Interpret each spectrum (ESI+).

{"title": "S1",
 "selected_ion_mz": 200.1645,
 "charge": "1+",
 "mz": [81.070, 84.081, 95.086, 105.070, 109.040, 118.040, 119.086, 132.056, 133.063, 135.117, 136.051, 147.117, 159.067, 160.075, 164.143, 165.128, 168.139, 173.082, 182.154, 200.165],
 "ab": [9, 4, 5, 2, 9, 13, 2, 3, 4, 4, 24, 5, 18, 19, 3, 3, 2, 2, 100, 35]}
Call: Peaks explained: 182.154 C11H20NO+, 81.070 C6H9+. Ion C11H22NO2+, likely [M+H]+ of C11H21NO2; structure open. Retention time: 711 s.

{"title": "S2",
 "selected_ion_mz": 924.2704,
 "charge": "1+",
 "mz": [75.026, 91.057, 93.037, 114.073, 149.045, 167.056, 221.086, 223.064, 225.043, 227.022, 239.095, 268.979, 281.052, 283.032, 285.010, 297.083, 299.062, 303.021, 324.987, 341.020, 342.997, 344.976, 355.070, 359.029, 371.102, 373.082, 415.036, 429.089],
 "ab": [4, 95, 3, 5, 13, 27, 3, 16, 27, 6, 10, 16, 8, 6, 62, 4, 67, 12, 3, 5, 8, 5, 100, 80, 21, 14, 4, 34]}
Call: Reads as siloxane background ion. Retention time: 711 s.

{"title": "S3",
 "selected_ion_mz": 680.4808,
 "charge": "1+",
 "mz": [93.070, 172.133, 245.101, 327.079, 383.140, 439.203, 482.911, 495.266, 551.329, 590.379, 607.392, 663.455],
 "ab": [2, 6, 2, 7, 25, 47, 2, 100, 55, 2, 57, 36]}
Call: [M+NH4]+ of C42H63O4P, probably Tris(2,4-di-tert-butylphenyl)phosphate, CC(C)(C)c1ccc(OP(=O)(Oc2ccc(C(C)(C)C)cc2C(C)(C)C)Oc2ccc(C(C)(C)C)cc2C(C)(C)C)c(C(C)(C)C)c1. Class: Organic phosphoric acids and derivatives. Retention time: 714 s.
Ranked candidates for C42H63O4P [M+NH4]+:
- Tris(2,4-di-tert-butylphenyl)phosphate, CC(C)(C)c1ccc(OP(=O)(Oc2ccc(C(C)(C)C)cc2C(C)(C)C)Oc2ccc(C(C)(C)C)cc2C(C)(C)C)c(C(C)(C)C)c1, p=0.84
- something else, p=0.16

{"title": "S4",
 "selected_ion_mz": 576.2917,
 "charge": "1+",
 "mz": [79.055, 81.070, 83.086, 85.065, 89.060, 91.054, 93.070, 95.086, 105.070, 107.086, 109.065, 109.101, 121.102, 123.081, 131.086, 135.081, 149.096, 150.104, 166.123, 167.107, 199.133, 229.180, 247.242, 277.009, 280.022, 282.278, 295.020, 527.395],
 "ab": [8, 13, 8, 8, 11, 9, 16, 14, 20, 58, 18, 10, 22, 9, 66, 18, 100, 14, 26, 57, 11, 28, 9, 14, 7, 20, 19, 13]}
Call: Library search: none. Tentative formulas, best first: C29H42N3O9+ (92% of fragment height). Top candidate: [M+H]+ of C29H41N3O9. Fragments with one fitting formula: 149.096 C10H13O+, 131.086 C10H11+, 107.086 C8H11+. Retention time: 715 s.

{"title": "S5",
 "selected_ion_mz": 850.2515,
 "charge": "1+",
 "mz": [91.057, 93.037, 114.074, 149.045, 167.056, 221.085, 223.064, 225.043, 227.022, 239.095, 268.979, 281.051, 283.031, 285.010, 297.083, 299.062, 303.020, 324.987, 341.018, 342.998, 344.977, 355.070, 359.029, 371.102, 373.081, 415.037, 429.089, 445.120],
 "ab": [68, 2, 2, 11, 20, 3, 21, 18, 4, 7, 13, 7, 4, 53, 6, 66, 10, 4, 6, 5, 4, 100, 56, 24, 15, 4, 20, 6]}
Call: Reads as siloxane background ion. Retention time: 716 s.

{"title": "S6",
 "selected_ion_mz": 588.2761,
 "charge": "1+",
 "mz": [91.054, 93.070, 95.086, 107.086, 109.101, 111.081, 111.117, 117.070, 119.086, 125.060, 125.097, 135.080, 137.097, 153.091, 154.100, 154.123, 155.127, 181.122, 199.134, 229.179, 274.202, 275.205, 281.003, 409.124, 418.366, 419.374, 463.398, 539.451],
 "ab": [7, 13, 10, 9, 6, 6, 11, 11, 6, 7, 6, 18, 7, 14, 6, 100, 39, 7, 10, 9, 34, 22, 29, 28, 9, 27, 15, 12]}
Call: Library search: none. No formula scored well. Fragments with one fitting formula: 154.123 C9H16NO+, 153.091 C9H13O2+, 135.080 C9H11O+. Retention time: 718 s.

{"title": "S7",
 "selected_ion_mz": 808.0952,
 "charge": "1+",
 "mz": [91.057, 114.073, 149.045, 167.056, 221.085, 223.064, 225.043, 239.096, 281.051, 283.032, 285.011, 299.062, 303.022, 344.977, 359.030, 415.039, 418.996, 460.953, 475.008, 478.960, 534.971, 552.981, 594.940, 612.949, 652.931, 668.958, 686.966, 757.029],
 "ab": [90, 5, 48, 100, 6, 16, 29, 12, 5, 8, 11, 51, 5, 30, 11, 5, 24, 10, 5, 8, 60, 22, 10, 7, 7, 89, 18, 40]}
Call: Reads as siloxane background ion. Retention time: 718 s.

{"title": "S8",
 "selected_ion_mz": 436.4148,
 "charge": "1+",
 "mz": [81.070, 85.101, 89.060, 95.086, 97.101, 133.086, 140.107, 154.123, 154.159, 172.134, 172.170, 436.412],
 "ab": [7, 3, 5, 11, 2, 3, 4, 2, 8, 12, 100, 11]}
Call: Main product ions: 172.170 C10H22NO+, 172.134 C9H18NO2+, 95.086 C7H11+. Tentatively the lipid NAE 26:2 (C28H53NO2, [M+H]+). Retention time: 721 s.

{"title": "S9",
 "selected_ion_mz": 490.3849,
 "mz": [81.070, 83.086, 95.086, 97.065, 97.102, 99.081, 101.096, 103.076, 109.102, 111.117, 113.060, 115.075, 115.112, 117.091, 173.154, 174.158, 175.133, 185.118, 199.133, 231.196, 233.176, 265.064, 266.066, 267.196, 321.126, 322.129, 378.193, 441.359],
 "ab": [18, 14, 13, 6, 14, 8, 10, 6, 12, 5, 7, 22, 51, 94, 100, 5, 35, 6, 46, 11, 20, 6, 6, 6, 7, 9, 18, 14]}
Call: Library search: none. No formula scored well. Fragments with one fitting formula: 173.154 C10H21O2+, 117.091 C6H13O2+, 115.112 C7H15O+. Retention time: 723 s.

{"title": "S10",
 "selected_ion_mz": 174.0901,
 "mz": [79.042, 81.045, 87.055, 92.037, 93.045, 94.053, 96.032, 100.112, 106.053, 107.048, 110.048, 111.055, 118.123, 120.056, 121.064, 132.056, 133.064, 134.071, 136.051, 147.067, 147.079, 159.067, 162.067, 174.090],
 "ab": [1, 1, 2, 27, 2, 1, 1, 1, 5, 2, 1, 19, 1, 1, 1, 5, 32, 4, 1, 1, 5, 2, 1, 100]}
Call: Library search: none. No formula scored well. Losses from the precursor: HCN to 147.079. Fragments with one fitting formula: 159.067 C8H7N4+, 134.071 C7H8N3+, 132.056 C7H6N3+. Retention time: 725 s.

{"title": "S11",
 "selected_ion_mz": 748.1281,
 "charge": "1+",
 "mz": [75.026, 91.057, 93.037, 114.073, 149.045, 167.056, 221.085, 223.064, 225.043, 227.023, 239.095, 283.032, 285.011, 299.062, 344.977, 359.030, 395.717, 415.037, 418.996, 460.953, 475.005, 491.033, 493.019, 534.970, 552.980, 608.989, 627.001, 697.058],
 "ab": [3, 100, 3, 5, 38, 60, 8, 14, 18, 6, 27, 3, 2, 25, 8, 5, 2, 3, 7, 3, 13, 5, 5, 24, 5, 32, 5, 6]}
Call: Reads as siloxane background ion. Retention time: 727 s.

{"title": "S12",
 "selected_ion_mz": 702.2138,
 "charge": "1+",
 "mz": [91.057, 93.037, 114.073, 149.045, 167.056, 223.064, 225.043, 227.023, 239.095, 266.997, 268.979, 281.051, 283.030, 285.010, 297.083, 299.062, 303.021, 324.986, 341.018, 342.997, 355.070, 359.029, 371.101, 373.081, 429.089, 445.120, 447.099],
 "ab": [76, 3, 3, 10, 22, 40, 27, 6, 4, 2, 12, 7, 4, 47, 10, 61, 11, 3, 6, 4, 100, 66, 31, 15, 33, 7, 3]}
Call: Reads as siloxane background ion. Retention time: 728 s.

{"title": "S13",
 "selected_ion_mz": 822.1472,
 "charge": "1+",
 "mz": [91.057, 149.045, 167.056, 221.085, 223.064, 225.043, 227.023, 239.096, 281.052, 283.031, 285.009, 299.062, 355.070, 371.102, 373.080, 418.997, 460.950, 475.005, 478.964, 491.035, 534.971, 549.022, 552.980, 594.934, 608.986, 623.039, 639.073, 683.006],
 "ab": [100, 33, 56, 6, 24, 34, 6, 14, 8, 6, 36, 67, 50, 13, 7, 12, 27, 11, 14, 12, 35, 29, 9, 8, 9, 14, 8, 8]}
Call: Reads as siloxane background ion. Retention time: 729 s.

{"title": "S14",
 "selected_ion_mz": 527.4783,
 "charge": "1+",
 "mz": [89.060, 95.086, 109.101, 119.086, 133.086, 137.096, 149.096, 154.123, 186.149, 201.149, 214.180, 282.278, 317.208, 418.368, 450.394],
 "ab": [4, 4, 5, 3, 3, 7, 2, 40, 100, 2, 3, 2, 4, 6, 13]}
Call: Best ion formula, uncertain: C31H63N2O4+. Retention time: 729 s.

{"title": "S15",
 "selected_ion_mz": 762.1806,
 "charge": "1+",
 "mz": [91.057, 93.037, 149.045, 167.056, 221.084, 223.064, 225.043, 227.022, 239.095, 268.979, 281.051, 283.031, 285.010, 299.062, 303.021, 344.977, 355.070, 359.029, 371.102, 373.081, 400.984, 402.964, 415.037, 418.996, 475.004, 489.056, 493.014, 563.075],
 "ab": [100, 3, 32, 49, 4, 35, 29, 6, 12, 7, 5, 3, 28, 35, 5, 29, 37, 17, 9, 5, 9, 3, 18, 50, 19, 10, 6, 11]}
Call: Reads as siloxane background ion. Retention time: 731 s.

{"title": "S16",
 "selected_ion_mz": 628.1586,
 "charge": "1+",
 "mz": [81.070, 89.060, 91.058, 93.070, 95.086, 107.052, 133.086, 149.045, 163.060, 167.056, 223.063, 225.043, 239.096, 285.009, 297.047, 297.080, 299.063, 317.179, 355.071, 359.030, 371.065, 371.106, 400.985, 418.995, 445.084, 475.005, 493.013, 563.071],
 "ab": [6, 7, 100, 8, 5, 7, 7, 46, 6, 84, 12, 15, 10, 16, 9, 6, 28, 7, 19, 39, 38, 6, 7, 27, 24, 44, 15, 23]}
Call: Reads as siloxane background ion. Retention time: 733 s.

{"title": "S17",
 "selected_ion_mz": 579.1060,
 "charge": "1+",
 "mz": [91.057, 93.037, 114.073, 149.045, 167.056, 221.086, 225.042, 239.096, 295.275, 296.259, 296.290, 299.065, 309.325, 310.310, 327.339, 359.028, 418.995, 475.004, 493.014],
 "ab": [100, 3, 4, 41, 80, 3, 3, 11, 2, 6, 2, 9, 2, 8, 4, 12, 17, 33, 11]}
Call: Reads as siloxane background ion. Retention time: 735 s.

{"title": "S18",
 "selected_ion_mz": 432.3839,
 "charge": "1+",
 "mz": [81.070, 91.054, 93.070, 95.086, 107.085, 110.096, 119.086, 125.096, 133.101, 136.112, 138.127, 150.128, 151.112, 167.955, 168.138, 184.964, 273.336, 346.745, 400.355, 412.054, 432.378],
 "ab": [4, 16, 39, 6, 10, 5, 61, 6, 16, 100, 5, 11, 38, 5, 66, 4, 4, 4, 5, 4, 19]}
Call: Ion C28H50NO2+, likely [M+H]+ of C28H49NO2; structure open. Retention time: 739 s.

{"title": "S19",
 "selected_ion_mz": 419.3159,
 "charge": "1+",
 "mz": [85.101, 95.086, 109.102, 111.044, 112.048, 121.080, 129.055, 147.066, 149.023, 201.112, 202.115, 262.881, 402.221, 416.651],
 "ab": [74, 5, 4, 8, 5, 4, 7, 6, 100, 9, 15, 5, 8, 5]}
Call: Assigned ions: 201.112 C10H17O4+, 149.023 C8H5O3+, 111.044 C6H7O2+, 85.101 C6H13+. Ion C26H43O4+, likely [M+H]+ of C26H42O4; structure open. Retention time: 740 s.
Ranked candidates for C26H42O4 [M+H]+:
- Diisononyl phthalate, CC(C)CCCCCCOC(=O)c1ccccc1C(=O)OCCCCCCC(C)C, p=0.30
- Bis(3,5,5-trimethylhexyl) phthalate, CC(CCOC(=O)c1ccccc1C(=O)OCCC(C)CC(C)(C)C)CC(C)(C)C, p=0.06
- Dinonyl phthalate, CCCCCCCCCOC(=O)c1ccccc1C(=O)OCCCCCCCCC, p=0.05
- something else, p=0.59

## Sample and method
Source given for the study: environmental samples
Mass spectrometer: Q Exactive
Study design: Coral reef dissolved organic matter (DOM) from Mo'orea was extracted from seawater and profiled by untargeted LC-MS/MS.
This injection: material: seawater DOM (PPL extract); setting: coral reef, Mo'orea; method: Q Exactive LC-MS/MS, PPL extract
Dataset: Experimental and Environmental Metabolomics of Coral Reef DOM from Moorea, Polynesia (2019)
